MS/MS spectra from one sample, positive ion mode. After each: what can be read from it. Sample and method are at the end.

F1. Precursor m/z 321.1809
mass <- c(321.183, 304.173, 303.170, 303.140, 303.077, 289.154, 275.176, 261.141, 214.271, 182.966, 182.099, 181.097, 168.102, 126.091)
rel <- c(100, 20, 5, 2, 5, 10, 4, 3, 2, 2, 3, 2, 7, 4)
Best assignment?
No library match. No formula scored well. Precursor loses CH4O to 289.154. Low-mass fragments fit 126.091 C7H12NO+. tR 5.3 min.

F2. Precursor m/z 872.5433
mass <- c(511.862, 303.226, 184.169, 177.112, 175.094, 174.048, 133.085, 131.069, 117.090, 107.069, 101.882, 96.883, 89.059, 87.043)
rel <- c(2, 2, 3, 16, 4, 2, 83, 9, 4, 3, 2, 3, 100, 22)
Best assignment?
[M+NH4]+ of C38H78O20, probably OCCOCCOCCOCCOCCOCCOCCOCCOCCOCCOCCOCCOCCOCCOCCOCCOCCOCCOCCO. Likely class: Organooxygen compounds. tR 4.8 min.
Peak assignments: 177.112 C8H17O4+ from *CCOCCOCCOCCO; 133.085 C6H13O3+ from *CCOCCOCCO; 131.069 C6H11O3+; 89.059 C4H9O2+ from *CCOCCO; 87.043 C4H7O2+
Candidates for C38H78O20 [M+NH4]+, with the chance of each: OCCOCCOCCOCCOCCOCCOCCOCCOCCOCCOCCOCCOCCOCCOCCOCCOCCOCCOCCO, p=73%; not listed, p=27%

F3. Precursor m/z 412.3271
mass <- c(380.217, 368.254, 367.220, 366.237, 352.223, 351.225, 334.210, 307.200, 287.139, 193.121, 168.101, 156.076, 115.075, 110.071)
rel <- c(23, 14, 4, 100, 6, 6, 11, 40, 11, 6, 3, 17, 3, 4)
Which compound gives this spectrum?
Tentative composition C20H46NO7+. This scan alone may not settle the call. tR 5.8 min.

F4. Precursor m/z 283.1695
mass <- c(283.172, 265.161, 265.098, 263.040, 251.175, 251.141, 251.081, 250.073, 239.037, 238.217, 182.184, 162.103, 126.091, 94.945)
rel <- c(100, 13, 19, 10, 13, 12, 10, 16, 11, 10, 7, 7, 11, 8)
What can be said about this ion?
Tentative composition C19H23O2+. This scan alone may not settle the call. tR 5.6 min.

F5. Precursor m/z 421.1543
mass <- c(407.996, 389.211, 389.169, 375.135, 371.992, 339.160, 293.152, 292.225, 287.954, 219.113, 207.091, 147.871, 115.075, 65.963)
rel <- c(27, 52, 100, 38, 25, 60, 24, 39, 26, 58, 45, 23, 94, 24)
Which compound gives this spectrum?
Composition C22H22ClN6O+; not identified further. This scan alone may not settle the call. tR 6.1 min.

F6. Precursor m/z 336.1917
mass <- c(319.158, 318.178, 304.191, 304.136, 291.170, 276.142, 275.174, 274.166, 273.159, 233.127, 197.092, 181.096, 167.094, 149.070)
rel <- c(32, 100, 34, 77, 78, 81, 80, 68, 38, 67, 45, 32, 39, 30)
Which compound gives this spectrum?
Ion C17H26N3O4+, likely [M+H]+ of C17H25N3O4; structure open. tR 5.9 min.
Peak assignments: 291.170 C16H23N2O3+ (CH3NO lost); 275.174 C16H23N2O2+ (CH3NO2 lost); 274.166 C16H22N2O2+•; 273.159 C16H21N2O2+ (CH5NO2 lost); 233.127 C13H17N2O2+; 197.092 C9H13N2O3+; 181.096 C9H13N2O2+; 167.094 C9H13NO2+•; 149.070 C8H9N2O+

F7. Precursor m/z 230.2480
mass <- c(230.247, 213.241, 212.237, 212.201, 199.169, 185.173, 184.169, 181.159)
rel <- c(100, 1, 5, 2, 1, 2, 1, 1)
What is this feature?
Ion C14H32NO+, likely [M+H]+ of C14H31NO; structure open. tR 6.1 min.

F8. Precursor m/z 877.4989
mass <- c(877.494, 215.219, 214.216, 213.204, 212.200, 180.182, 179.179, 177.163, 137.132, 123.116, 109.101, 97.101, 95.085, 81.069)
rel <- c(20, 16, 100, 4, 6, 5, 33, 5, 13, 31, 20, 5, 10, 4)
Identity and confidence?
Tentative composition C38H78NaO20+. Another ion of the same compound would help confirm this. tR 4.9 min.

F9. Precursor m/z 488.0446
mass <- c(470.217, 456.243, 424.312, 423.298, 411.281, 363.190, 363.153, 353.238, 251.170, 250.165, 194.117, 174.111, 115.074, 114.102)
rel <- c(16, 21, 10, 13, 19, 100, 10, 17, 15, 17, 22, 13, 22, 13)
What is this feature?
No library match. No formula scored well. Low-mass fragments fit 114.102 C5H12N3+. tR 6.0 min.

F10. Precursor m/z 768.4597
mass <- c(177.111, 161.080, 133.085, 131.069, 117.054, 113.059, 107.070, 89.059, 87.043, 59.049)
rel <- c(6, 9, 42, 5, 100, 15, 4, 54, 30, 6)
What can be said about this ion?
Tentatively COC(=O)COCCOCCOCCOCCOCCOCCOCCOCCOCCOCCOCCOCCOCCOCCOCCO (C33H66O18, [M+NH4]+). Likely class: Carboxylic acids and derivatives. tR 5.1 min.
Peak assignments: 177.111 C8H17O4+; 161.080 C7H13O4+; 133.085 C6H13O3+; 131.069 C6H11O3+; 117.054 C5H9O3+; 113.059 C6H9O2+; 107.070 C4H11O3+; 89.059 C4H9O2+; 87.043 C4H7O2+; 59.049 C3H7O+
Candidates for C33H66O18 [M+NH4]+, with the chance of each: COC(=O)COCCOCCOCCOCCOCCOCCOCCOCCOCCOCCOCCOCCOCCOCCOCCO, p=52%; O=C(O)CCOCCOCCOCCOCCOCCOCCOCCOCCOCCOCCOCCOCCOCCOCCOCCO, p=9%; not listed, p=39%

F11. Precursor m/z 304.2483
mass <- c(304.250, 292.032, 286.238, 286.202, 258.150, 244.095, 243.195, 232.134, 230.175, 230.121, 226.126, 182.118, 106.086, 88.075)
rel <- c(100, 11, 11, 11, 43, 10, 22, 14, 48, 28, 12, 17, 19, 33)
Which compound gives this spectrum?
Ion C16H34NO4+, likely [M+H]+ of C16H33NO4; structure open. tR 5.7 min.

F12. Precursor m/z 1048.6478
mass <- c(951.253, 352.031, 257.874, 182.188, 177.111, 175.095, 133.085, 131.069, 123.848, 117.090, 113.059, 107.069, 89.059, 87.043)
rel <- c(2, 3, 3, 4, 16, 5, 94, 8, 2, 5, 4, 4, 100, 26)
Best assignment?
Tentatively OCCOCCOCCOCCOCCOCCOCCOCCOCCOCCOCCOCCOCCOCCOCCOCCOCCOCCOCCOCCOCCOCCOCCO (C46H94O24, [M+NH4]+). tR 5.2 min.
Peak assignments: 177.111 C8H17O4+; 175.095 C8H15O4+; 133.085 C6H13O3+; 131.069 C6H11O3+; 117.090 C6H13O2+; 89.059 C4H9O2+; 87.043 C4H7O2+
Candidates for C46H94O24 [M+NH4]+, with the chance of each: OCCOCCOCCOCCOCCOCCOCCOCCOCCOCCOCCOCCOCCOCCOCCOCCOCCOCCOCCOCCOCCOCCOCCO, p=66%; not listed, p=34%

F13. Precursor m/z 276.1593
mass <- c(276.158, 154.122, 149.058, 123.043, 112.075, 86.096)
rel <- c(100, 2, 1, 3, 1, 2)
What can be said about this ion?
Ion C16H22NO3+, likely [M+H]+ of C16H21NO3; structure open. tR 5.8 min.
Peak assignments: 276.158 C16H22NO3+ precursor; 154.122 C9H16NO+; 149.058 C9H9O2+; 123.043 C7H7O2+; 112.075 C6H10NO+; 86.096 C5H12N+
Candidates for C16H21NO3 [M+H]+, with the chance of each: O=C(C=CCCc1ccc(O)c(O)c1)N1CCCCC1 (in silico), p=15%; not listed, p=85%

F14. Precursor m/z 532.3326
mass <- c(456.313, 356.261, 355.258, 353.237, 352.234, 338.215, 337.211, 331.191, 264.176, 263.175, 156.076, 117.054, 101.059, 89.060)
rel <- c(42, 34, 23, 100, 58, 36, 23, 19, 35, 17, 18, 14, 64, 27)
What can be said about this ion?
Composition C23H50NO12+; not identified further. This scan alone may not settle the call. tR 5.0 min.

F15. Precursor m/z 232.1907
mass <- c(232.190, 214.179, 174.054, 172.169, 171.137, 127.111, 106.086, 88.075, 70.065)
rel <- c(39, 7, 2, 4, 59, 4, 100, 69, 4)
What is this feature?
[M+H]+ of C12H25NO3, probably N,N-bis(2-hydroxyethyl)octanamide, CCCCCCCC(=O)N(CCO)CCO. Likely class: Fatty Acyls. tR 5.7 min.
Peak assignments: 232.190 C12H26NO3+ precursor; 214.179 C12H24NO2+ (H2O lost); 172.169 C10H22NO+ (C2H4O2 lost); 171.137 C10H19O2+ (C2H7NO lost); 127.111 C8H15O+ from *C(=O)CCCCCCC; 106.086 C4H12NO2+ from *N(CCO)CCO; 88.075 C4H10NO+
Candidates for C12H25NO3 [M+H]+, with the chance of each: N,N-bis(2-hydroxyethyl)octanamide, CCCCCCCC(=O)N(CCO)CCO, p=78%; not listed, p=22%

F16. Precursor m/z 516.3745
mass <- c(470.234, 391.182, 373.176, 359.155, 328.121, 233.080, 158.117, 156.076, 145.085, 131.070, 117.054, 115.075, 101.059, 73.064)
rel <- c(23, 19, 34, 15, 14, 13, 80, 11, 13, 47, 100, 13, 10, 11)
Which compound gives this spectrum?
Composition C24H54NO10+; not identified further. This scan alone may not settle the call. tR 6.0 min.
Peak assignments: 158.117 C8H16NO2+; 145.085 C7H13O3+; 131.070 C6H11O3+; 117.054 C5H9O3+; 115.075 C6H11O2+; 101.059 C5H9O2+; 73.064 C4H9O+

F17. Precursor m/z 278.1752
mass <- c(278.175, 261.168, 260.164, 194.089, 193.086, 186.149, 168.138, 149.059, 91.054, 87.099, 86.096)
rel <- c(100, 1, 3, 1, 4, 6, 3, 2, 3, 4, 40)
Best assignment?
[M+H]+ of C16H23NO3, probably O=C(CCCCc1ccc(O)c(O)c1)N1CCCCC1. Likely class: Piperidines. tR 6.1 min.
Peak assignments: 278.175 C16H24NO3+ precursor; 260.164 C16H22NO2+ (H2O lost); 193.086 C11H13O3+ from *C(=O)CCCCc1ccc(O)c(O)c1; 186.149 C10H20NO2+ (C6H4O lost); 168.138 C10H18NO+ from *CCCCC(=O)N1CCCCC1; 91.054 C7H7+ benzyl/tropylium; 86.096 C5H12N+ from *N1CCCCC1
Candidates for C16H23NO3 [M+H]+, with the chance of each: O=C(CCCCc1ccc(O)c(O)c1)N1CCCCC1, p=78%; not listed, p=22%

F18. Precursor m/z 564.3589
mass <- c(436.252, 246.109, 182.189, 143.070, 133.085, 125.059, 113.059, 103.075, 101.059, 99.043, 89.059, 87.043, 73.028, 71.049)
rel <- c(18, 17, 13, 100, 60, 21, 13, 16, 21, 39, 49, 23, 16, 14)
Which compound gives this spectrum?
Ion C24H54NO13+, likely [M+NH4]+ of C24H50O13; structure open. Likely class: Organooxygen compounds. tR 5.4 min.
Peak assignments: 182.189 C12H24N+; 143.070 C7H11O3+; 133.085 C6H13O3+; 125.059 C7H9O2+; 113.059 C6H9O2+; 103.075 C5H11O2+; 101.059 C5H9O2+; 99.043 C5H7O2+; 89.059 C4H9O2+; 87.043 C4H7O2+; 73.028 C3H5O2+; 71.049 C4H7O+
Candidates for C24H50O13 [M+NH4]+, with the chance of each: dodecaethylene glycol, OCCOCCOCCOCCOCCOCCOCCOCCOCCOCCOCCOCCO, p=20%; not listed, p=80%

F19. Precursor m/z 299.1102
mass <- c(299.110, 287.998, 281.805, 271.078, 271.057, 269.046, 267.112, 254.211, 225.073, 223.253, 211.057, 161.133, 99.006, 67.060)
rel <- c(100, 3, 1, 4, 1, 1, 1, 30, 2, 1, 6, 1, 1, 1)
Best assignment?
Tentative composition C12H20NaO7+. This scan alone may not settle the call. tR 6.0 min.

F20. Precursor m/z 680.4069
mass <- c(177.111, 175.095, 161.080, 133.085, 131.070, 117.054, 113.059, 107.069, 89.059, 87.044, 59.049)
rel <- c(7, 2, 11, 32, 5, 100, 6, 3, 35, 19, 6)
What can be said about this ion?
Tentatively COC(=O)COCCOCCOCCOCCOCCOCCOCCOCCOCCOCCOCCOCCOCCO (C29H58O16, [M+NH4]+). Likely class: Carboxylic acids and derivatives. tR 4.9 min.
Peak assignments: 177.111 C8H17O4+; 161.080 C7H13O4+; 133.085 C6H13O3+; 131.070 C6H11O3+; 117.054 C5H9O3+; 113.059 C6H9O2+; 89.059 C4H9O2+; 87.044 C4H7O2+; 59.049 C3H7O+
Candidates for C29H58O16 [M+NH4]+, with the chance of each: COC(=O)COCCOCCOCCOCCOCCOCCOCCOCCOCCOCCOCCOCCOCCO, p=68%; O=C(O)CCOCCOCCOCCOCCOCCOCCOCCOCCOCCOCCOCCOCCOCCO, p=3%; not listed, p=29%

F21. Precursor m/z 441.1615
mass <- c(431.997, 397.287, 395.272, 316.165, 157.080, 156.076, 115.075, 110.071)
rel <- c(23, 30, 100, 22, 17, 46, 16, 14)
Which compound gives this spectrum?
Tentative composition C22H24ClN6O2+. The selected precursor is its M+2 isotope peak. tR 6.1 min.

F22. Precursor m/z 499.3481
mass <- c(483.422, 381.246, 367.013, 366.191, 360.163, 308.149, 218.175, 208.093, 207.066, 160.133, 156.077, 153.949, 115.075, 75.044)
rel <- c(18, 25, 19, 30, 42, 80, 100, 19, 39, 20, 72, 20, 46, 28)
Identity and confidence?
Composition C24H51O10+; not identified further. This scan alone may not settle the call. tR 5.9 min.

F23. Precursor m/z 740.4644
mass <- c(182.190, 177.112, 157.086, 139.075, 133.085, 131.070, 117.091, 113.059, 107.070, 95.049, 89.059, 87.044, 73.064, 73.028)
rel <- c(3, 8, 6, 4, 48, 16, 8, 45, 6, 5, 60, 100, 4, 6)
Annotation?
Tentatively HO-PEG16-OH, OCCOCCOCCOCCOCCOCCOCCOCCOCCOCCOCCOCCOCCOCCOCCOCCO (C32H66O17, [M+NH4]+). Likely class: Organooxygen compounds. tR 5.1 min.
Peak assignments: 177.112 C8H17O4+; 157.086 C8H13O3+; 133.085 C6H13O3+; 131.070 C6H11O3+; 117.091 C6H13O2+; 113.059 C6H9O2+; 107.070 C4H11O3+; 95.049 C6H7O+; 89.059 C4H9O2+; 87.044 C4H7O2+; 73.064 C4H9O+; 73.028 C3H5O2+
Candidates for C32H66O17 [M+NH4]+, with the chance of each: HO-PEG16-OH, OCCOCCOCCOCCOCCOCCOCCOCCOCCOCCOCCOCCOCCOCCOCCOCCO, p=60%; CCOC(O)COCCOCCOCCOCCOCCOCCOCCOCCOCCOCCOCCOCCOCCOCCO, p=5%; not listed, p=35%

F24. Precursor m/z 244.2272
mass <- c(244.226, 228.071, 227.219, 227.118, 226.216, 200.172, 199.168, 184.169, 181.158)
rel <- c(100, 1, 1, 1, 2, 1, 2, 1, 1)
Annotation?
Ion C14H30NO2+, likely [M+H]+ of C14H29NO2; structure open. tR 6.0 min.
Peak assignments: 244.226 C14H30NO2+ precursor; 226.216 C14H28NO+ (H2O lost); 199.168 C12H23O2+ (C2H7N lost); 184.169 C11H22NO+ (C3H8O lost); 181.158 C12H21O+ (C2H9NO lost)

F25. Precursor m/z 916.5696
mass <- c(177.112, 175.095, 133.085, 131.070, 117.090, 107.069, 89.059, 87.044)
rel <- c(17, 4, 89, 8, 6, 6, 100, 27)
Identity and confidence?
[M+NH4]+ of C40H82O21, probably OCCOCCOCCOCCOCCOCCOCCOCCOCCOCCOCCOCCOCCOCCOCCOCCOCCOCCOCCOCCO. Likely class: Organooxygen compounds. tR 4.9 min.
Peak assignments: 177.112 C8H17O4+ from *CCOCCOCCOCCO; 133.085 C6H13O3+ from *CCOCCOCCO; 131.070 C6H11O3+; 117.090 C6H13O2+; 107.069 C4H11O3+ from *OCCOCCO; 89.059 C4H9O2+ from *CCOCCO; 87.044 C4H7O2+
Candidates for C40H82O21 [M+NH4]+, with the chance of each: OCCOCCOCCOCCOCCOCCOCCOCCOCCOCCOCCOCCOCCOCCOCCOCCOCCOCCOCCOCCO, p=77%; not listed, p=23%

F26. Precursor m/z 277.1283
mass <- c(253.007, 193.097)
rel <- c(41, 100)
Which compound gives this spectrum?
Tentative composition C12H21O7+. This scan alone may not settle the call. tR 6.0 min.

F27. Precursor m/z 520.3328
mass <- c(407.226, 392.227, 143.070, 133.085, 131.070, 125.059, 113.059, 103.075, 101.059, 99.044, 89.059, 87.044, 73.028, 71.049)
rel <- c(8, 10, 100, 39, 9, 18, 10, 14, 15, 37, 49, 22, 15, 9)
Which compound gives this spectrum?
Ion C22H50NO12+, likely [M+NH4]+ of C22H46O12; structure open. tR 5.2 min.
Peak assignments: 407.226 C19H35O9+; 143.070 C7H11O3+; 133.085 C6H13O3+; 131.070 C6H11O3+; 125.059 C7H9O2+; 113.059 C6H9O2+; 103.075 C5H11O2+; 101.059 C5H9O2+; 99.044 C5H7O2+; 89.059 C4H9O2+; 87.044 C4H7O2+; 73.028 C3H5O2+; 71.049 C4H7O+
Candidates for C22H46O12 [M+NH4]+, with the chance of each: undecaethylene glycol, OCCOCCOCCOCCOCCOCCOCCOCCOCCOCCOCCO, p=10%; not listed, p=90%

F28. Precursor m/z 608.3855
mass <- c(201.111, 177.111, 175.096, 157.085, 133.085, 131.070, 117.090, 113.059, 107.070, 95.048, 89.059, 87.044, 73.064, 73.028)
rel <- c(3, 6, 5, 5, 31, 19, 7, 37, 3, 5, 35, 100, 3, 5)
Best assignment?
[M+NH4]+ of C26H54O14, probably HO-PEG13-OH, OCCOCCOCCOCCOCCOCCOCCOCCOCCOCCOCCOCCOCCO. Likely class: Organooxygen compounds. tR 4.8 min.
Peak assignments: 177.111 C8H17O4+ from *CCOCCOCCOCCO; 175.096 C8H15O4+; 157.085 C8H13O3+; 133.085 C6H13O3+ from *CCOCCOCCO; 131.070 C6H11O3+; 117.090 C6H13O2+; 113.059 C6H9O2+; 95.048 C6H7O+; 89.059 C4H9O2+ from *CCOCCO; 87.044 C4H7O2+; 73.028 C3H5O2+
Candidates for C26H54O14 [M+NH4]+, with the chance of each: HO-PEG13-OH, OCCOCCOCCOCCOCCOCCOCCOCCOCCOCCOCCOCCOCCO, p=79%; not listed, p=21%

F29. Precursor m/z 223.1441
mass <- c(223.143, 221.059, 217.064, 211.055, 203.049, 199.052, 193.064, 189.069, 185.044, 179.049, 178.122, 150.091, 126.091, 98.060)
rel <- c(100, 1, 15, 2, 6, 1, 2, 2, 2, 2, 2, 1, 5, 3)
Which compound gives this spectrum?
Tentative composition C12H19N2O2+. This spectrum alone may not be enough to confirm it. tR 5.3 min.

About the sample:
Source given for the study: environmental samples
Acquired on: LTQ Orbitrap Elite
Sample: site: Tijuana River; extract: PPL solid-phase extraction; latitude and longitude as deposited: 32.55 N, 117.08 W; setting: river water (Tijuana River); method: LC-MS/MS positive mode, LTQ Orbitrap Elite; material: seawater or river water
Project: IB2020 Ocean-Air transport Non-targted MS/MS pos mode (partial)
